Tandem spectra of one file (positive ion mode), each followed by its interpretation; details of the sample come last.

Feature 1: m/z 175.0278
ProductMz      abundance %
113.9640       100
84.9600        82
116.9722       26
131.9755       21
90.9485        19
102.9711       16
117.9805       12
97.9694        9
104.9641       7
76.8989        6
Likely inorganic or metal-containing ion. Observed at 8.3 min.

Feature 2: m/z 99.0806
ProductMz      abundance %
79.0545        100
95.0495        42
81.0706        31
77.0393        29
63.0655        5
Likely formula C6H10O ([M+H]+, ion C6H11O+). Observed at 8.2 min.

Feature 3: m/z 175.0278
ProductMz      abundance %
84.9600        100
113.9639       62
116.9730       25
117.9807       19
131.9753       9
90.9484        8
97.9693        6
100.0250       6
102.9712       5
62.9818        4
Likely inorganic or metal-containing ion. Observed at 8.1 min.

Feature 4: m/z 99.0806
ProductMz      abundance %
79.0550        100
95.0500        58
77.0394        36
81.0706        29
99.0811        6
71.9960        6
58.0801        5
Likely formula C6H10O ([M+H]+, ion C6H11O+). Observed at 8.0 min.

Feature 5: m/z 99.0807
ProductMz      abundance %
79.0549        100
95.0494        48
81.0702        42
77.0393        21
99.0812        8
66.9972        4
Likely formula C6H10O ([M+H]+, ion C6H11O+). Observed at 7.9 min.

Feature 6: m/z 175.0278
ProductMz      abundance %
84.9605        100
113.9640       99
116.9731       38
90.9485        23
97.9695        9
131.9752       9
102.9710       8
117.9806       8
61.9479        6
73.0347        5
Likely inorganic or metal-containing ion. Observed at 8.2 min.

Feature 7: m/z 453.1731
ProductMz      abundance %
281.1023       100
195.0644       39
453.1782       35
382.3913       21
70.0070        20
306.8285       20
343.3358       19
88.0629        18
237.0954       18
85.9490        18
Tentative composition C20H30NaO10+. Observed at 8.2 min.
Peak assignments: 453.1782 C20H30NaO10+ (precursor); 281.1023 C12H18NaO6+; 195.0644 C8H12NaO4+
Structure candidates for C20H30O10 [M+Na]+, most likely first: 12% CC(C)CC1OC(=O)COC(=O)C(C(C)C)OC(=O)C(C(C)C)OC(=O)COC1=O (in silico); 88% not listed

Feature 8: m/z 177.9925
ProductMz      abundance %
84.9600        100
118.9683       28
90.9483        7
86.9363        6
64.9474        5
Likely inorganic or metal-containing ion. Observed at 8.1 min.

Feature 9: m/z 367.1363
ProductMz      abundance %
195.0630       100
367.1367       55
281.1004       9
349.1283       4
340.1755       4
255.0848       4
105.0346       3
Tentative composition C16H24NaO8+. A better scan would help confirm this. Observed at 7.9 min.

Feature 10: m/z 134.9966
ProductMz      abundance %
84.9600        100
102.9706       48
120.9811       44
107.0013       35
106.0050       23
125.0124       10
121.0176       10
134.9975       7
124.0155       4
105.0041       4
Reads as calcium adduct ion (CaC2H7O4+). Observed at 8.2 min.

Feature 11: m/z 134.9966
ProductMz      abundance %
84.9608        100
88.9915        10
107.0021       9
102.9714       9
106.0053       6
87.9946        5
Reads as calcium adduct ion (CaC2H7O4+). Observed at 7.9 min.

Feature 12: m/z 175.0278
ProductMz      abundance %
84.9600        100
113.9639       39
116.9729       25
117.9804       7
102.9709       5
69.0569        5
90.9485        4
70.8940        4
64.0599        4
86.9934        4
Likely inorganic or metal-containing ion. Observed at 8.1 min.

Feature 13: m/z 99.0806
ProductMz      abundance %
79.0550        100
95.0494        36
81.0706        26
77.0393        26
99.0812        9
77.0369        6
Likely formula C6H10O ([M+H]+, ion C6H11O+). Observed at 8.2 min.

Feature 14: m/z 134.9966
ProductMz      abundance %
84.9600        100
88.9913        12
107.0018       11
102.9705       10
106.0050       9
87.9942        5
Reads as calcium adduct ion (CaC2H7O4+). Observed at 8.1 min.

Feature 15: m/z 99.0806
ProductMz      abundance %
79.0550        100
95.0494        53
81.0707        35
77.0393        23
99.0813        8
Likely formula C6H10O ([M+H]+, ion C6H11O+). Observed at 8.1 min.

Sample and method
Acquired on: Thermo Fusion
Material: metabolite standards
Run type: standard
Study: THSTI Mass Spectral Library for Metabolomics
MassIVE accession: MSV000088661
